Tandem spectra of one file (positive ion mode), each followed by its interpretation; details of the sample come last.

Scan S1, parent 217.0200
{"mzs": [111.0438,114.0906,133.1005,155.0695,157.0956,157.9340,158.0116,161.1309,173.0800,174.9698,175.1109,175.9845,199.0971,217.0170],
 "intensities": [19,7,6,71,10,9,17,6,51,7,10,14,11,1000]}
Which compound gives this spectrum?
Not annotated. Elutes at 83.0 min.

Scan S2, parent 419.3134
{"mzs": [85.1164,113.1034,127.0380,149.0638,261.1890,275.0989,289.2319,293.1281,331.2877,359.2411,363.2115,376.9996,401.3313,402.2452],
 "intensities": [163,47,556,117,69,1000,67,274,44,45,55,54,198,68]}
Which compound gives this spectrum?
Tentative composition C26H43O4+. Some main peaks are unassigned, so the spectrum may be mixed. Elutes at 85.3 min.

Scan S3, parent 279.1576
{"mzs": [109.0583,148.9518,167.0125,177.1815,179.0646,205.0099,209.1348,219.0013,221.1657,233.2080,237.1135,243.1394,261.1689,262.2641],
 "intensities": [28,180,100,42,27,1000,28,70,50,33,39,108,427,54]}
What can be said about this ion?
The ion is C16H23O4+. This scan alone may not settle the call. Some main peaks are unassigned, so the spectrum may be mixed. Elutes at 82.9 min.

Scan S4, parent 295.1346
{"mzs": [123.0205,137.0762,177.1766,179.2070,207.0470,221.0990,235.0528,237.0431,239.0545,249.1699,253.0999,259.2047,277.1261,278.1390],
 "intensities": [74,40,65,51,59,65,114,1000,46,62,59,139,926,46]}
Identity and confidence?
Reads as siloxane background ion. This scan alone may not settle the call. Confidence 0.93. Elutes at 84.7 min.

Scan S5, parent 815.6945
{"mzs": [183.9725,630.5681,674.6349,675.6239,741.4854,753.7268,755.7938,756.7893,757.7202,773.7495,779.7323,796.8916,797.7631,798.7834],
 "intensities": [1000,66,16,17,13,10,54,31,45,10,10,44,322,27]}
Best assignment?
Tentative composition C47H96N2O6P+. Some main peaks are unassigned, so the spectrum may be mixed. Elutes at 85.3 min.

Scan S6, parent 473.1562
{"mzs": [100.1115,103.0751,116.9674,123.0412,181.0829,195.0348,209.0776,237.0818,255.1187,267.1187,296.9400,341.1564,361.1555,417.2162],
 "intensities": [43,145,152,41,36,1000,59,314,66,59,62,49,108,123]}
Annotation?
Fragments with one fitting formula: 103.0751 C5H11O2+. Elutes at 83.6 min.

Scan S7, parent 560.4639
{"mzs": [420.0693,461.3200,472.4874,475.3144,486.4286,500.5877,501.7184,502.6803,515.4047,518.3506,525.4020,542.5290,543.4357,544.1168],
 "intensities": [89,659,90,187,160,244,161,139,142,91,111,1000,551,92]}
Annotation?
Tentative composition C35H62NO4+. This scan alone may not settle the call. Elutes at 83.7 min.

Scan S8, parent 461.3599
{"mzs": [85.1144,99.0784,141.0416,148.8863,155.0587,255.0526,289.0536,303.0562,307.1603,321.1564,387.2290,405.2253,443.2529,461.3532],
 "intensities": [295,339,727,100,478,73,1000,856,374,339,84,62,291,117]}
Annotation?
The ion is C29H49O4+. This scan alone may not settle the call. Some main peaks are unassigned, so the spectrum may be mixed. Elutes at 85.2 min.

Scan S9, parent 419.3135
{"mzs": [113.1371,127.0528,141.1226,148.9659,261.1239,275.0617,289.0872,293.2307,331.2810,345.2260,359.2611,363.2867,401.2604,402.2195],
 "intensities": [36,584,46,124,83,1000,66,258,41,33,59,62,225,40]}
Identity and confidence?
Tentative composition C26H43O4+. Some main peaks are unassigned, so the spectrum may be mixed. Elutes at 83.3 min.

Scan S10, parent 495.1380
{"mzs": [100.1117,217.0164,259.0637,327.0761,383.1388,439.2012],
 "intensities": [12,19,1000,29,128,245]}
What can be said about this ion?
Tentative formulas, best first: C20H28N2NaO9S+, score 0.26. Elutes at 85.1 min.

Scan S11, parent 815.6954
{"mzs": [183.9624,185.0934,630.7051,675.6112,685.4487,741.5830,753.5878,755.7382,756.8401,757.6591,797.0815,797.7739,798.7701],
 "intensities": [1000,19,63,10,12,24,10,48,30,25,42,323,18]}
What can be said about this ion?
Tentative composition C47H96N2O6P+. Some main peaks are unassigned, so the spectrum may be mixed. Elutes at 84.2 min.

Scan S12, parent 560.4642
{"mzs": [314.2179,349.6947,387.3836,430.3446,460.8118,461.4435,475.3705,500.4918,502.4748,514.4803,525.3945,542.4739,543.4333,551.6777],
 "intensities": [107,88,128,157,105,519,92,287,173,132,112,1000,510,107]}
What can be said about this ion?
Tentative composition C35H62NO4+. This scan alone may not settle the call. Elutes at 84.7 min.

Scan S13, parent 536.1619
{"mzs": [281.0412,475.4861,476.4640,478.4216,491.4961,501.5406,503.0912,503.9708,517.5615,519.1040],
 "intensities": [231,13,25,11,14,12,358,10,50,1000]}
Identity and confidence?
Reads as siloxane background ion. This scan alone may not settle the call. Confidence 0.93. Elutes at 83.5 min.

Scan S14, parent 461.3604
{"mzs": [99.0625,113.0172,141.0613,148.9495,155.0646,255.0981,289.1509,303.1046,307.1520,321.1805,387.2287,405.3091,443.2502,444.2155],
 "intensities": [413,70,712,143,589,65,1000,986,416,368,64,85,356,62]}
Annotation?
The ion is C29H49O4+. This scan alone may not settle the call. Some main peaks are unassigned, so the spectrum may be mixed. Elutes at 84.2 min.

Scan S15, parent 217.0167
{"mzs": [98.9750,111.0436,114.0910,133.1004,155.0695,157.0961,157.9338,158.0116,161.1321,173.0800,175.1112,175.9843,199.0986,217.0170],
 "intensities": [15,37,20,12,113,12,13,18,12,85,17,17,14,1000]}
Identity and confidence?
Fragments with one fitting formula: 111.0436 C6H7O2+. Elutes at 85.1 min.

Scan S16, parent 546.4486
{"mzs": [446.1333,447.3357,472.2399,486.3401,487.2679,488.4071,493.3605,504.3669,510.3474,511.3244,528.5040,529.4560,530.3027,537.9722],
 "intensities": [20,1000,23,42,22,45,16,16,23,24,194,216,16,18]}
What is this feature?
Tentative composition C34H60NO4+. This scan alone may not settle the call. Elutes at 84.6 min.

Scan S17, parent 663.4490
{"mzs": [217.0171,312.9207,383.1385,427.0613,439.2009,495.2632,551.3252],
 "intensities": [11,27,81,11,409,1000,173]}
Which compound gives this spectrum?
[M+H]+ of C42H63O4P; probably Tris(2,4-di-tert-butylphenyl)phosphate, CC(C)(C)c1ccc(OP(=O)(Oc2ccc(C(C)(C)C)cc2C(C)(C)C)Oc2ccc(C(C)(C)C)cc2C(C)(C)C)c(C(C)(C)C)c1 or a near isomer. Confidence 0.83. Elutes at 83.6 min.
Fragment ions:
  383.1385 = C22H24O4P+
  439.2009 = C26H32O4P+
  495.2632 = C30H40O4P+
  551.3252 = C34H48O4P+
Chance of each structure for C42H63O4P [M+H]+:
  Tris(2,4-di-tert-butylphenyl)phosphate, CC(C)(C)c1ccc(OP(=O)(Oc2ccc(C(C)(C)C)cc2C(C)(C)C)Oc2ccc(C(C)(C)C)cc2C(C)(C)C)c(C(C)(C)C)c1 (0.43)
  tris(3,5-ditert-butylphenyl) phosphate, CC(C)(C)c1cc(OP(=O)(Oc2cc(C(C)(C)C)cc(C(C)(C)C)c2)Oc2cc(C(C)(C)C)cc(C(C)(C)C)c2)cc(C(C)(C)C)c1 (0.03)
  not listed (0.54)

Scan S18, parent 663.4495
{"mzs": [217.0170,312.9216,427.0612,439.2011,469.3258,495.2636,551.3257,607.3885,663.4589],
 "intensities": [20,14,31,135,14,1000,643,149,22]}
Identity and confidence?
Likely Tris(2,4-di-tert-butylphenyl)phosphate, CC(C)(C)c1ccc(OP(=O)(Oc2ccc(C(C)(C)C)cc2C(C)(C)C)Oc2ccc(C(C)(C)C)cc2C(C)(C)C)c(C(C)(C)C)c1 (C42H63O4P, [M+H]+). Class: Organic phosphoric acids and derivatives. Confidence 0.80. Elutes at 84.6 min.
Fragment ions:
  439.2011 = C26H32O4P+
  495.2636 = C30H40O4P+
  551.3257 = C34H48O4P+
  607.3885 = C38H56O4P+
  663.4589 = C42H64O4P+ (precursor)
Chance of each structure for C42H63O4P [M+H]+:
  Tris(2,4-di-tert-butylphenyl)phosphate, CC(C)(C)c1ccc(OP(=O)(Oc2ccc(C(C)(C)C)cc2C(C)(C)C)Oc2ccc(C(C)(C)C)cc2C(C)(C)C)c(C(C)(C)C)c1 (0.80)
  tris(3,5-ditert-butylphenyl) phosphate, CC(C)(C)c1cc(OP(=O)(Oc2cc(C(C)(C)C)cc(C(C)(C)C)c2)Oc2cc(C(C)(C)C)cc(C(C)(C)C)c2)cc(C(C)(C)C)c1 (0.04)
  not listed (0.16)

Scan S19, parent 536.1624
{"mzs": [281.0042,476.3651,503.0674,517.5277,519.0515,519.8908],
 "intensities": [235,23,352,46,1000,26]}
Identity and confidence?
Reads as siloxane background ion. This scan alone may not settle the call. Confidence 0.93. Elutes at 84.4 min.

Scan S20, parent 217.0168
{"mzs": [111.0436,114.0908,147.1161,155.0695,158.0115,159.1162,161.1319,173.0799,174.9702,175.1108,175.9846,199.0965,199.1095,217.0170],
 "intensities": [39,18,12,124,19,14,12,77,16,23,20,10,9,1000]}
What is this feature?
Neutral losses: C3H6 to 174.9702. Fragments with one fitting formula: 111.0436 C6H7O2+. Elutes at 84.1 min.

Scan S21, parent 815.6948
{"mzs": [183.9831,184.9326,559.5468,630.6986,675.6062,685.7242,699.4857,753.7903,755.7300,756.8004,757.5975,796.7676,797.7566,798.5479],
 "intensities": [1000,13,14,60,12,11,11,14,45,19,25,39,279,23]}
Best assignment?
Tentative composition C47H96N2O6P+. This scan alone may not settle the call. Some main peaks are unassigned, so the spectrum may be mixed. Elutes at 83.2 min.

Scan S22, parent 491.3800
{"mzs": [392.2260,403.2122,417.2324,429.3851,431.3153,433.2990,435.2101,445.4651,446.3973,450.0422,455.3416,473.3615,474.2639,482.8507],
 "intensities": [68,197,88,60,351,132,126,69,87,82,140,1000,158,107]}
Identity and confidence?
Tentative composition C29H51N2O4+. This scan alone may not settle the call. Some main peaks are unassigned, so the spectrum may be mixed. Elutes at 84.8 min.

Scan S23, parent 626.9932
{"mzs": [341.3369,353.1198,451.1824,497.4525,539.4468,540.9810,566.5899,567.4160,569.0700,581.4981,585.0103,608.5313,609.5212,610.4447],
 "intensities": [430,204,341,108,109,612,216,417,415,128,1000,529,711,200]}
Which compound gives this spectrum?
Reads as inorganic or metal-containing ion. This scan alone may not settle the call. Confidence 0.78. Elutes at 83.5 min.

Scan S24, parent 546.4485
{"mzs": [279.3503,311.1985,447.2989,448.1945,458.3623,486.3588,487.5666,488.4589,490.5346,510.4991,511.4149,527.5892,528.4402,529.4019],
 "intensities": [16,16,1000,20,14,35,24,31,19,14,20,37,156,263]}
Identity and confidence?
Tentative composition C34H60NO4+. Some main peaks are unassigned, so the spectrum may be mixed. Elutes at 83.5 min.

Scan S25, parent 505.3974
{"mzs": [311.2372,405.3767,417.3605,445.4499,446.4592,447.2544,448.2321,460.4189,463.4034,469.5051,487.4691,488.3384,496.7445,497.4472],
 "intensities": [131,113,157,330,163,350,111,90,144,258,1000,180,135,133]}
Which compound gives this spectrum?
Tentative composition C30H53N2O4+. This scan alone may not settle the call. Some main peaks are unassigned, so the spectrum may be mixed. Elutes at 83.5 min.

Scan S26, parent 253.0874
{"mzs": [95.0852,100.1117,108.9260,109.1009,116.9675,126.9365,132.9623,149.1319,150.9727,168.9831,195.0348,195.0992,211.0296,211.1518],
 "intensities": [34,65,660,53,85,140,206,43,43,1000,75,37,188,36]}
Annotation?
Fragments with one fitting formula: 109.1009 C8H13+. Elutes at 82.7 min.

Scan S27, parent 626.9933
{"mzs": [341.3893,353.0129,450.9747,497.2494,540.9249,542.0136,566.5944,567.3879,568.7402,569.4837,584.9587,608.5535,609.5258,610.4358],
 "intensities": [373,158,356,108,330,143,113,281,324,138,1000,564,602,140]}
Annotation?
Reads as inorganic or metal-containing ion. This scan alone may not settle the call. Confidence 0.78. Elutes at 84.5 min.

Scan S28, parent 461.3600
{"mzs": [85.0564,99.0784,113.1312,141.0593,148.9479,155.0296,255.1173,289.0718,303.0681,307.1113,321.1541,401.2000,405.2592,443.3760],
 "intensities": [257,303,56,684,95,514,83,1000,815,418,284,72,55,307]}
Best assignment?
The ion is C29H49O4+. This scan alone may not settle the call. Some main peaks are unassigned, so the spectrum may be mixed. Elutes at 83.2 min.

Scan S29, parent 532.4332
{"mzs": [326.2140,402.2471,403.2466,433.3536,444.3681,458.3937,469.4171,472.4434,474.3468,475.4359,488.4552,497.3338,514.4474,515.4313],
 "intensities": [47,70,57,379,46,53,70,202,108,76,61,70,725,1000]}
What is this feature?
Tentative composition C33H58NO4+. Confidence 0.78. Elutes at 83.4 min.
Fragment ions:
  433.3536 = C27H47NO3+•
  515.4313 = C33H57NO3+•
Chance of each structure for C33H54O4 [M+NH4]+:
  CCC(C)CC(=O)OC1CCC2(C)C(CCC3C2CCC2(C)C3CC3OC4(CCC(C)CO4)C(C)C32)C1 (0.05)
  CCCCCC(=O)OC1CCC2(C)C(CCC3C2CCC2(C)C3CC3OC4(CCC(C)CO4)C(C)C32)C1 (0.05)
  not listed (0.90)

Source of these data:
Organism or sample type: Mus musculus
Instrument: LTQ Orbitrap Velos
This injection: material: lung; method: lipidomics LC-MS/MS positive mode, LTQ Orbitrap Velos; time: 7 days
Dataset: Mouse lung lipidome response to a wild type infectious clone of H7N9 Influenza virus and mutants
